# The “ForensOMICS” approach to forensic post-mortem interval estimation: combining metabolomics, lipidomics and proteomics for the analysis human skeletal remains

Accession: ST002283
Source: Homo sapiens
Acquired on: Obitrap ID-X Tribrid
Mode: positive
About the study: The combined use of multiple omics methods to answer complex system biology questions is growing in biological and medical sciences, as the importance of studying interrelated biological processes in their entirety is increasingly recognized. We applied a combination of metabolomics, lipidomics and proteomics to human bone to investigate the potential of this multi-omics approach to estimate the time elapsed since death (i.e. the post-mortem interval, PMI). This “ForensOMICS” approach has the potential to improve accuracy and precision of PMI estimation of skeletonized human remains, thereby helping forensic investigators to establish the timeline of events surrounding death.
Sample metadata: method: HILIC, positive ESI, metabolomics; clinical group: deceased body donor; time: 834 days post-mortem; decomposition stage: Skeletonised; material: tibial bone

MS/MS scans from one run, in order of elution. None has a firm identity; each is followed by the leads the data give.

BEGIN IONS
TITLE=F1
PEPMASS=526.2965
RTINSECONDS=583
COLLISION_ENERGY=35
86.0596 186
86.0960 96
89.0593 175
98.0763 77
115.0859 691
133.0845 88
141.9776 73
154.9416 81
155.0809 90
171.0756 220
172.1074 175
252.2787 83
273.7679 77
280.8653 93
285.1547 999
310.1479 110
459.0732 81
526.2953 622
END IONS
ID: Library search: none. Formula: undetermined.

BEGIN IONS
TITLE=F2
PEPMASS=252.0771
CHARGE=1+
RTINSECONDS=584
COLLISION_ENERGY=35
72.0803 173 C4H10N+
73.0556 159
81.0873 178
90.0908 599 C4H12NO+
149.0137 532 C5H6N2NaS+
165.0085 684 C5H6N2NaOS+ loss of C4H9NO
168.1029 178
178.0403 999 C6H9N3NaS+ loss of C3H6O2
193.0638 234
204.7565 172
208.0871 262 C8H15N3NaS+ loss of CO2
252.0764 553 precursor
END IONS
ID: Likely Ergothioneine, C[N+](C)(C)C(Cc1cnc([S-])[nH]1)C(=O)O (C9H15N3O2S, [M+Na]+). Likely class: Carboxylic acids and derivatives. Another ion of the same compound would help confirm this. Estimated probability 0.72.

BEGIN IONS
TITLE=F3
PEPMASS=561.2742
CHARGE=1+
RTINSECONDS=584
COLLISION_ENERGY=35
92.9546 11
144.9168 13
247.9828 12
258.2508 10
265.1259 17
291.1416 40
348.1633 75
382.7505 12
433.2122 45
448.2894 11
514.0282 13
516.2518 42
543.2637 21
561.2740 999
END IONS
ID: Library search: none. Formula: undetermined. Losses from the precursor: H2O to 543.2637, CH3NO to 516.2518.
